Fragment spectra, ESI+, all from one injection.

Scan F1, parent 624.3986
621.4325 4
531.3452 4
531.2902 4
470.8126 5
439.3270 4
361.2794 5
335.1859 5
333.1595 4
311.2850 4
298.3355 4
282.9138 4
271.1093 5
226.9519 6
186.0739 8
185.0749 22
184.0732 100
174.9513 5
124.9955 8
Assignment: Likely the lipid PC 26:4 (C34H60NO8P, [M+H-H2O]+). Observed at 431 s.
Peaks: 184.0732 C5H15NO4P+ | 186.0739 C8H12NO4+ | 531.3452 C28H52O7P+ (loss of C6H7N)

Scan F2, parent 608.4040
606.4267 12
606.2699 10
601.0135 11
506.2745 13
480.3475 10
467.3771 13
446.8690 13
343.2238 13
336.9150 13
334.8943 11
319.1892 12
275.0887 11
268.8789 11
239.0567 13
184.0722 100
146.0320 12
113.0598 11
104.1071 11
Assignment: Best ion formula, uncertain: C34H59NO6P+. A better scan would help confirm this. Observed at 445 s.
Peaks: 104.1071 C5H14NO+ | 113.0598 C6H9O2+ | 184.0722 C5H15NO4P+

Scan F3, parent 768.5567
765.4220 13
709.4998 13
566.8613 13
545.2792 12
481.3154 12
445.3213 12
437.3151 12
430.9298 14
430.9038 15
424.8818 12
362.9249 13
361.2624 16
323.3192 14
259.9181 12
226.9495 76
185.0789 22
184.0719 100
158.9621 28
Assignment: Best ion formula, uncertain: C43H79NO8P+. Observed at 504 s.

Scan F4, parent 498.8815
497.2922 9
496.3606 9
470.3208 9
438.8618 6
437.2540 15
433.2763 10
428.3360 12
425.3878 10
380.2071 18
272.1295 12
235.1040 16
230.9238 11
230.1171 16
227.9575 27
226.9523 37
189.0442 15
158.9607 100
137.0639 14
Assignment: Reads as inorganic or metal-containing ion. A better scan would help confirm this. Observed at 526 s.

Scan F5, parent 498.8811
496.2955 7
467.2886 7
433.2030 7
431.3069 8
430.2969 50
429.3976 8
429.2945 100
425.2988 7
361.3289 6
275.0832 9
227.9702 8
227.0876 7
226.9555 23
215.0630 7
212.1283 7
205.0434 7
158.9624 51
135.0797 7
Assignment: Reads as inorganic or metal-containing ion. A better scan would help confirm this. Observed at 551 s.

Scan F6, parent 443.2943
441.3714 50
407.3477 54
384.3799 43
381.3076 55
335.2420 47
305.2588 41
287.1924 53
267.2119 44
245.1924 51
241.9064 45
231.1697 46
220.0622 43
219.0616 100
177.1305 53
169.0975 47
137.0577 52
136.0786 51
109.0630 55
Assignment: Best ion formula, uncertain: C26H39N2O4+. A better scan would help confirm this. Observed at 563 s.

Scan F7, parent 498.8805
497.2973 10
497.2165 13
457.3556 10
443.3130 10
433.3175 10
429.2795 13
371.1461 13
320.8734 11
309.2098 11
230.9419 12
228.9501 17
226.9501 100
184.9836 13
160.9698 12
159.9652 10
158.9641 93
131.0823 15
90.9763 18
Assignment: Reads as inorganic or metal-containing ion. A better scan would help confirm this. Observed at 590 s.

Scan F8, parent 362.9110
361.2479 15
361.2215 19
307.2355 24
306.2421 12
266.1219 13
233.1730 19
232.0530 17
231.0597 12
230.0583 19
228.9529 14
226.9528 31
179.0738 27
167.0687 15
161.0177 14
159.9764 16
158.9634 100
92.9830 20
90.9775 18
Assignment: Reads as inorganic or metal-containing ion. A better scan would help confirm this. Observed at 592 s.

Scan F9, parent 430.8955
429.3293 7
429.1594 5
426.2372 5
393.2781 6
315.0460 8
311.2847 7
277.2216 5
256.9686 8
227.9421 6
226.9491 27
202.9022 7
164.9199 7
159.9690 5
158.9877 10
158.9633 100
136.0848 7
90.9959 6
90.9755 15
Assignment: Reads as inorganic or metal-containing ion. Observed at 595 s.

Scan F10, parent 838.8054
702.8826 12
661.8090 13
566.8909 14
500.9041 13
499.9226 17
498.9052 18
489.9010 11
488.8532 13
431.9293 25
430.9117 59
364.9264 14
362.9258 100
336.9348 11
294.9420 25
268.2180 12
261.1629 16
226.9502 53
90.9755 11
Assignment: Likely salt cluster ion: C9H11N2O25Na11K+. A better scan would help confirm this. Observed at 602 s.

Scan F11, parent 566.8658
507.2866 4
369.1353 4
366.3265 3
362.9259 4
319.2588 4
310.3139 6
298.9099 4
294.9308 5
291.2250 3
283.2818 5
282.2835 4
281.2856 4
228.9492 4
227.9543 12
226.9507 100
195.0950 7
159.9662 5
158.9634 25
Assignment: Reads as inorganic or metal-containing ion. A better scan would help confirm this. Observed at 603 s.

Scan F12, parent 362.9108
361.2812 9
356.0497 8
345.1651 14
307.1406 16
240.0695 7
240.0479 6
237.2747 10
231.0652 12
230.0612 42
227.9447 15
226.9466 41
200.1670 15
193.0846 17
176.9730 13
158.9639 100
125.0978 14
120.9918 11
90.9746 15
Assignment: Reads as inorganic or metal-containing ion. A better scan would help confirm this. Observed at 624 s.

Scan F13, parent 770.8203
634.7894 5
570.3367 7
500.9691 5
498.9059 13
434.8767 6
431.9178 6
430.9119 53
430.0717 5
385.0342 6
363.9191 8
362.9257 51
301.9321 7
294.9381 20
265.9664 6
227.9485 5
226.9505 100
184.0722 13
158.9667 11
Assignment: Likely salt cluster ion: C8H13O23S2Na10+. Observed at 626 s.

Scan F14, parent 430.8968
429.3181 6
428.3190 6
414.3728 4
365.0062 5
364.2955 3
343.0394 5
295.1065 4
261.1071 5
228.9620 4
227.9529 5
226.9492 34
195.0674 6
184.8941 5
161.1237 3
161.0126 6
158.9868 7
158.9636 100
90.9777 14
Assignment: Reads as inorganic or metal-containing ion. Observed at 627 s.

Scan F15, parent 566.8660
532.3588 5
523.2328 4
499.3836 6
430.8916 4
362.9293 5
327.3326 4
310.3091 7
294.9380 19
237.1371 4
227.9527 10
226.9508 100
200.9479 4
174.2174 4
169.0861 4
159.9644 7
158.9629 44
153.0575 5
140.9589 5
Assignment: Reads as inorganic or metal-containing ion. Observed at 637 s.

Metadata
Species: Acropora yongei
Instrument: maXis
Preparation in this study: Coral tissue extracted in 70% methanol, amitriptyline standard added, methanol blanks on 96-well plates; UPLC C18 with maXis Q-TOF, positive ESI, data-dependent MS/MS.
Material: coral tissue extract
Method: C18 UPLC, positive ESI, maXis Q-TOF
Extract: 70% methanol
Dataset: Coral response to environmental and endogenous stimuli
Keywords: coral, bleaching, growth, ontogeny
